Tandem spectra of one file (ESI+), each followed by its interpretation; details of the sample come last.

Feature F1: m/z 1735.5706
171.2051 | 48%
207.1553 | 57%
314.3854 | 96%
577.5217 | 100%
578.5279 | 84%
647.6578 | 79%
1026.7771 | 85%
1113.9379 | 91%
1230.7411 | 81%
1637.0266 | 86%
Ion formula C110H208NO12+; adduct and structure open. This ion alone may not settle the call. Much of the strong signal is not assigned to this ion. Observed at 21.2 min. Collision energy 27.5.

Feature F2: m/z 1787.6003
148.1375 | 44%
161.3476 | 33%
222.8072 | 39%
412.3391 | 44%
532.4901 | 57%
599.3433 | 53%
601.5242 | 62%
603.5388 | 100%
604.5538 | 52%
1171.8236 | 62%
Ion formula C114H212NO12+; adduct and structure open. This ion alone may not settle the call. Much of the strong signal is not assigned to this ion. Observed at 21.2 min. Collision energy 27.5.

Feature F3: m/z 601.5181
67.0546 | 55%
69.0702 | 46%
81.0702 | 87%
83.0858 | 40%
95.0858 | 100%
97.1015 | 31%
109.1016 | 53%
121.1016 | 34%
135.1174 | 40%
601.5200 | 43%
Likely formula C39H70O5 ([M+H-H2O]+, ion C39H69O4+). Class: Glycerolipids. Observed at 21.3 min. Collision energy 27.5.
Peaks: 601.5200 = C39H69O4+ precursor; 135.1174 = C10H15+; 121.1016 = C9H13+; 109.1016 = C8H13+; 97.1015 = C7H13+; 95.0858 = C7H11+; 83.0858 = C6H11+; 81.0702 = C6H9+; 69.0702 = C5H9+; 67.0546 = C5H7+

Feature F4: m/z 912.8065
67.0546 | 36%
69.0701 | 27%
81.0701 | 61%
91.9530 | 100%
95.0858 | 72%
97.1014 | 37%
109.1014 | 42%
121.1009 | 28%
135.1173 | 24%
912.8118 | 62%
Small ions: 135.1173 C10H15+, 109.1014 C8H13+, 97.1014 C7H13+, 95.0858 C7H11+, 81.0701 C6H9+, 69.0701 C5H9+, 67.0546 C5H7+. Observed at 21.2 min. Collision energy 27.5.

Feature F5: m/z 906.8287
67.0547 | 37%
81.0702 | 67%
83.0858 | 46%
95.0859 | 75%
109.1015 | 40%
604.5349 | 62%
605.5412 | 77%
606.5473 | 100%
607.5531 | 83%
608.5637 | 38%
Small ions: 109.1015 C8H13+, 95.0859 C7H11+, 83.0858 C6H11+, 81.0702 C6H9+, 67.0547 C5H7+. Observed at 21.2 min. Collision energy 27.5.

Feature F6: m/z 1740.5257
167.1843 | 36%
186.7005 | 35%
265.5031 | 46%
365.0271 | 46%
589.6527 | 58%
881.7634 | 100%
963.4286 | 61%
Ion formula probably C110H204NaO12+. Much of the strong signal is not assigned to this ion. Observed at 21.2 min. Collision energy 27.5.

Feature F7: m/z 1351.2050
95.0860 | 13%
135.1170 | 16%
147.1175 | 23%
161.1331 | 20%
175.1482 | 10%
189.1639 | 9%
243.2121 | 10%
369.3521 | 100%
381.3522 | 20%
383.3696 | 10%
Small ions: 161.1331 C12H17+, 147.1175 C11H15+, 135.1170 C10H15+, 95.0860 C7H11+. Observed at 21.4 min. Collision energy 27.5.

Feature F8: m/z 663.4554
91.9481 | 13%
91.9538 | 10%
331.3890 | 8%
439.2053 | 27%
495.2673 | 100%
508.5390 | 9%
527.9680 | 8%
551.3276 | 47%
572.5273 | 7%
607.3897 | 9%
Likely Tris(2,4-di-tert-butylphenyl)phosphate, CC(C)(C)c1ccc(OP(=O)(Oc2ccc(C(C)(C)C)cc2C(C)(C)C)Oc2ccc(C(C)(C)C)cc2C(C)(C)C)c(C(C)(C)C)c1 (C42H63O4P, [M+H]+). A better scan would help confirm this. Observed at 21.4 min. Collision energy 27.5.
Peaks: 607.3897 = C38H56O4P+ (loss of C4H8); 551.3276 = C34H48O4P+; 495.2673 = C30H40O4P+; 439.2053 = C26H32O4P+
Structure candidates for C42H63O4P [M+H]+, most likely first: Tris(2,4-di-tert-butylphenyl)phosphate, CC(C)(C)c1ccc(OP(=O)(Oc2ccc(C(C)(C)C)cc2C(C)(C)C)Oc2ccc(C(C)(C)C)cc2C(C)(C)C)c(C(C)(C)C)c1: 0.71; tris(3,5-ditert-butylphenyl) phosphate, CC(C)(C)c1cc(OP(=O)(Oc2cc(C(C)(C)C)cc(C(C)(C)C)c2)Oc2cc(C(C)(C)C)cc(C(C)(C)C)c2)cc(C(C)(C)C)c1: 0.04; other: 0.25

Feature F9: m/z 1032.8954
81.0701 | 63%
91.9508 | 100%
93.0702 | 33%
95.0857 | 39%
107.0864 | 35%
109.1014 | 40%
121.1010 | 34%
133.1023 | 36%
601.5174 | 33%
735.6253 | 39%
Ion formula probably C67H118NO6+. Observed at 21.3 min. Collision energy 27.5.
Peaks: 735.6253 = C49H83O4+; 601.5174 = C39H69O4+; 133.1023 = C10H13+; 121.1010 = C9H13+; 109.1014 = C8H13+; 107.0864 = C8H11+; 95.0857 = C7H11+; 93.0702 = C7H9+; 81.0701 = C6H9+

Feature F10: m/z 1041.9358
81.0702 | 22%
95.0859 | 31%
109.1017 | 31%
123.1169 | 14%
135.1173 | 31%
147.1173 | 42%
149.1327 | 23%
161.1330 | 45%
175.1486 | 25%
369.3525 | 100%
Small ions: 161.1330 C12H17+, 149.1327 C11H17+, 147.1173 C11H15+, 135.1173 C10H15+, 123.1169 C9H15+, 109.1017 C8H13+, 95.0859 C7H11+, 81.0702 C6H9+. Observed at 21.4 min. Collision energy 27.5.

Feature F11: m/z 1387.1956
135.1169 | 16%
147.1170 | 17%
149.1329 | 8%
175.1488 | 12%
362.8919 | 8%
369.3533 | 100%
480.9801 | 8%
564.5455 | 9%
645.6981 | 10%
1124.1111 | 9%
Small ions: 149.1329 C11H17+, 147.1170 C11H15+, 135.1169 C10H15+. Observed at 21.2 min. Collision energy 27.5.

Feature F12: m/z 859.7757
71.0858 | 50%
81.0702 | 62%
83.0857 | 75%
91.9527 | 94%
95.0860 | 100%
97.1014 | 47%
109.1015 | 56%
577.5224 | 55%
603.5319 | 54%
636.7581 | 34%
Likely formula C55H102O6 ([M+H]+, ion C55H103O6+). Class: Glycerolipids. Observed at 21.2 min. Collision energy 27.5.
Peaks: 603.5319 = C39H71O4+; 577.5224 = C37H69O4+; 109.1015 = C8H13+; 97.1014 = C7H13+; 95.0860 = C7H11+; 83.0857 = C6H11+; 81.0702 = C6H9+; 71.0858 = C5H11+

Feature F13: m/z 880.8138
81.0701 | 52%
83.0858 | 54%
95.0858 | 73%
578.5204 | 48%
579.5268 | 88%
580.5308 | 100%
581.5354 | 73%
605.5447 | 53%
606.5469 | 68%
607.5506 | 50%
Small ions: 95.0858 C7H11+, 83.0858 C6H11+, 81.0701 C6H9+. Observed at 21.2 min. Collision energy 27.5.

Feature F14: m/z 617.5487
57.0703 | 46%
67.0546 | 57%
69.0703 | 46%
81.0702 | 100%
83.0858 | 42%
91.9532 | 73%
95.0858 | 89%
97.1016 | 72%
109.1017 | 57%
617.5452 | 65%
Small ions: 109.1017 C8H13+, 97.1016 C7H13+, 95.0858 C7H11+, 83.0858 C6H11+, 81.0702 C6H9+, 69.0703 C5H9+, 67.0546 C5H7+, 57.0703 C4H9+. Observed at 21.3 min. Collision energy 27.5.

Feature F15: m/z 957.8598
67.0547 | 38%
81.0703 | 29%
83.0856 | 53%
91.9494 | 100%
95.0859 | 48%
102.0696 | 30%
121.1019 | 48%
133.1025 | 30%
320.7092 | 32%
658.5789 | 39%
Ion formula probably C60H113N2O6+. This ion alone may not settle the call. Observed at 21.3 min. Collision energy 27.5.
Peaks: 658.5789 = C42H76NO4+; 133.1025 = C10H13+; 121.1019 = C9H13+; 95.0859 = C7H11+; 83.0856 = C6H11+; 81.0703 = C6H9+; 67.0547 = C5H7+

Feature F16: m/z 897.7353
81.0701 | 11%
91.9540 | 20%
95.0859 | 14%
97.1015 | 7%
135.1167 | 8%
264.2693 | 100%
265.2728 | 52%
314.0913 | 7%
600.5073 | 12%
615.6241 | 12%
Ion formula C55H102KO6+; adduct and structure open. This ion alone may not settle the call. Much of the strong signal is not assigned to this ion. Observed at 21.2 min. Collision energy 27.5.

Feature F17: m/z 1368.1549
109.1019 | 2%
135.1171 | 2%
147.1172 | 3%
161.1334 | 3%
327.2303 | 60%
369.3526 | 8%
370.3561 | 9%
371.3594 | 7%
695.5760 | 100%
Ion formula C94H152NaO4+; adduct and structure open. This ion alone may not settle the call. Much of the strong signal is not assigned to this ion. Observed at 21.3 min. Collision energy 27.5.

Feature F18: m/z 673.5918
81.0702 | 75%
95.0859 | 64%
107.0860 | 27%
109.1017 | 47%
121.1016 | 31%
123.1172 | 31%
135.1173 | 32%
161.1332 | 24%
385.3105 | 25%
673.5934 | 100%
Likely the lipid CE 20:4 (C47H76O2, [M+H]+). Observed at 21.3 min. Collision energy 27.5.
Peaks: 673.5934 = C47H77O2+ precursor; 385.3105 = C26H41O2+; 161.1332 = C12H17+; 135.1173 = C10H15+; 123.1172 = C9H15+; 121.1016 = C9H13+; 109.1017 = C8H13+; 107.0860 = C8H11+; 95.0859 = C7H11+; 81.0702 = C6H9+

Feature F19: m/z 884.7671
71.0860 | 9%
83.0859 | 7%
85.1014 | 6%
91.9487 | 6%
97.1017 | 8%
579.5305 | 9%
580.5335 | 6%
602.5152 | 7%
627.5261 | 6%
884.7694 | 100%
Ion formula probably C56H102NO6+. A better scan would help confirm this. Observed at 21.2 min. Collision energy 27.5.
Peaks: 884.7694 = C56H102NO6+ precursor; 602.5152 = C38H68NO4+; 580.5335 = C36H70NO4+; 97.1017 = C7H13+; 85.1014 = C6H13+; 83.0859 = C6H11+; 71.0860 = C5H11+

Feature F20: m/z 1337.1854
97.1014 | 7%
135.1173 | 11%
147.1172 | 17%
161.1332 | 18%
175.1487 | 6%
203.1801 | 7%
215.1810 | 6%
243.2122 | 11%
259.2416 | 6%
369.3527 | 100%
Small ions: 161.1332 C12H17+, 147.1172 C11H15+, 135.1173 C10H15+, 97.1014 C7H13+. Observed at 21.3 min. Collision energy 27.5.

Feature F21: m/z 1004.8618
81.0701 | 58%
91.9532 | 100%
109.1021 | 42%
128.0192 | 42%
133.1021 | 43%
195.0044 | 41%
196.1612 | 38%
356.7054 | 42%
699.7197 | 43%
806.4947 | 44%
Ion formula probably C65H114NO6+. Observed at 21.4 min. Collision energy 27.5.

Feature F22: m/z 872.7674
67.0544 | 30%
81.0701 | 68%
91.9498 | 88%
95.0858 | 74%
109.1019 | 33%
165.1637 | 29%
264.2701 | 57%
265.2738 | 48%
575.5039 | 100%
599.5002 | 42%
Ion formula probably C55H102NO6+. Class: Glycerolipids. Observed at 21.2 min. Collision energy 27.5.
Peaks: 575.5039 = C37H67O4+; 264.2701 = C18H34N+; 165.1637 = C12H21+; 109.1019 = C8H13+; 95.0858 = C7H11+; 81.0701 = C6H9+; 67.0544 = C5H7+

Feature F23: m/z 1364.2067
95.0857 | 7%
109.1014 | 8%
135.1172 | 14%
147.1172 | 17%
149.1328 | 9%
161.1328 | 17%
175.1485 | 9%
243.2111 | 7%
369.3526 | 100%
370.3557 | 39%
Small ions: 161.1328 C12H17+, 149.1328 C11H17+, 147.1172 C11H15+, 135.1172 C10H15+, 109.1014 C8H13+, 95.0857 C7H11+. Observed at 21.3 min. Collision energy 27.5.

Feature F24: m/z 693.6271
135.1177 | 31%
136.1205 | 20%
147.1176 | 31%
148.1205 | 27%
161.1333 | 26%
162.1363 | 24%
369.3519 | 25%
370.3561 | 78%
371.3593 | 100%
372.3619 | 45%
Small ions: 161.1333 C12H17+, 147.1176 C11H15+, 135.1177 C10H15+. Observed at 21.3 min. Collision energy 27.5.

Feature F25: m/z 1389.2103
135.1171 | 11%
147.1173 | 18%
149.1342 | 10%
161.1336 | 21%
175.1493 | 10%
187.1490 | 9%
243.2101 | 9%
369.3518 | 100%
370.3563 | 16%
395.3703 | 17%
Small ions: 161.1336 C12H17+, 149.1342 C11H17+, 147.1173 C11H15+, 135.1171 C10H15+. Observed at 21.3 min. Collision energy 27.5.

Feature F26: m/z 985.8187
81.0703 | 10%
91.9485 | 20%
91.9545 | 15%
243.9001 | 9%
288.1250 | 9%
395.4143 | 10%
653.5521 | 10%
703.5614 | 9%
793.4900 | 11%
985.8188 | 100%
Ion formula C63H110NaO6+; adduct and structure open. This ion alone may not settle the call. Observed at 21.2 min. Collision energy 27.5.

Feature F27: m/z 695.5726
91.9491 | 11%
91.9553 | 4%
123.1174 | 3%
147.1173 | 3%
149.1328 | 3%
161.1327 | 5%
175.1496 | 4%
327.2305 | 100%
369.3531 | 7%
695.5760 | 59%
Likely the lipid CE 20:4 (C47H76O2, [M+Na]+). Observed at 21.3 min. Collision energy 27.5.
Peaks: 695.5760 = C47H76NaO2+ precursor; 175.1496 = C13H19+; 161.1327 = C12H17+

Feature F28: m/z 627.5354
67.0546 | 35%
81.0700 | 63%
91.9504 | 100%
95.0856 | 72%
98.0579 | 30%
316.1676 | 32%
Ion formula probably C41H71O4+. Observed at 21.2 min. Collision energy 27.5.
Peaks: 95.0856 = C7H11+; 81.0700 = C6H9+; 67.0546 = C5H7+

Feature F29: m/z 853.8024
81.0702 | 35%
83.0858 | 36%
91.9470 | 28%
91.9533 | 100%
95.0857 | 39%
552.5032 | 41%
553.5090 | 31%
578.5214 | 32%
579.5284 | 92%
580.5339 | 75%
Small ions: 95.0857 C7H11+, 83.0858 C6H11+, 81.0702 C6H9+. Observed at 21.2 min. Collision energy 27.5.

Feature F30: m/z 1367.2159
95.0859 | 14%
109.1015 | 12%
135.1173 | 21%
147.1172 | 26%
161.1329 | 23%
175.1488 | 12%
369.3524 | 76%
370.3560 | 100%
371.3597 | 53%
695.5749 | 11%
Small ions: 161.1329 C12H17+, 147.1172 C11H15+, 135.1173 C10H15+, 109.1015 C8H13+, 95.0859 C7H11+. Observed at 21.4 min. Collision energy 27.5.

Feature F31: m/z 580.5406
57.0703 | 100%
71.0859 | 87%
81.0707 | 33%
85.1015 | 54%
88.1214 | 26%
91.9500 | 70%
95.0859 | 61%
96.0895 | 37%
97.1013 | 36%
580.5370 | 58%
Small ions: 97.1013 C7H13+, 95.0859 C7H11+, 85.1015 C6H13+, 81.0707 C6H9+, 71.0859 C5H11+, 57.0703 C4H9+. Observed at 21.3 min. Collision energy 27.5.

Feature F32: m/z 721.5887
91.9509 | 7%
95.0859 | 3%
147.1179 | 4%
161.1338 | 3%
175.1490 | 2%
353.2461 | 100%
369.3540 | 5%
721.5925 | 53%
A weak lead: CE 22:5, C49H78O2, [M+Na]+. Observed at 21.4 min. Collision energy 27.5.
Peaks: 721.5925 = C49H78NaO2+ precursor; 369.3540 = C27H45+

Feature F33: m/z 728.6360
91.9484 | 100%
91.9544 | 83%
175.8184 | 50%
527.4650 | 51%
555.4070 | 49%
Ion formula probably C50H82NO2+. A better scan would help confirm this. Much of the strong signal is not assigned to this ion. Observed at 21.3 min. Collision energy 27.5.

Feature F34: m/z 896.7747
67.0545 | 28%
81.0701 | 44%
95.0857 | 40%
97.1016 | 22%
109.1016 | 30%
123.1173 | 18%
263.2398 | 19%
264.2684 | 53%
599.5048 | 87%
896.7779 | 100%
Ion formula probably C55H103NNaO6+. This ion alone may not settle the call. Observed at 21.3 min. Collision energy 27.5.
Peaks: 896.7779 = C55H103NNaO6+ precursor; 263.2398 = C18H31O+; 123.1173 = C9H15+; 109.1016 = C8H13+; 97.1016 = C7H13+; 95.0857 = C7H11+; 81.0701 = C6H9+; 67.0545 = C5H7+

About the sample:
Organism or sample type: Mus musculus
MS platform: Thermo Q Exactive Orbitrap
Sample: material: blood plasma; treatment: vehicle; medium: high-fat diet; sample source: Plasma; chromatography: Reversed phase; Thermo Acclaim C30 (150 x 2.1mm,3um); diet: HFD
Dataset: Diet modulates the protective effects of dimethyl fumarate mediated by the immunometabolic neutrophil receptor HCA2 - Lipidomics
